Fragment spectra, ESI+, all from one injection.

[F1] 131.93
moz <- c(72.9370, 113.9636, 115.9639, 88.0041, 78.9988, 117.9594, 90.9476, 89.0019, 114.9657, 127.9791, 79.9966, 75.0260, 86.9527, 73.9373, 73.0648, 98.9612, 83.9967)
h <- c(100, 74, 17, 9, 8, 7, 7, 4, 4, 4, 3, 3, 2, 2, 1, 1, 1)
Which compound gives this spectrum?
Likely inorganic or metal-containing ion. RT = 16 s

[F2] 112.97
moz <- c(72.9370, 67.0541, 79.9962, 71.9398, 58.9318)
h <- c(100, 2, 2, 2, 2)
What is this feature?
Likely inorganic or metal-containing ion. RT = 16 s

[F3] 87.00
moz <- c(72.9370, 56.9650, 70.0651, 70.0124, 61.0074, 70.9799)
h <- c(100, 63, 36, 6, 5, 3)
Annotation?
Likely inorganic or metal-containing ion. RT = 16 s

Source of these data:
The study covers: Bacteria, Fungi
MS platform: Q Exactive Plus
Run details: material: surface swab extract (ethanol) of wetted wood coupon; method: reverse phase LC-MS/MS, Q Exactive Plus; extract: ethanol swab extract
Study: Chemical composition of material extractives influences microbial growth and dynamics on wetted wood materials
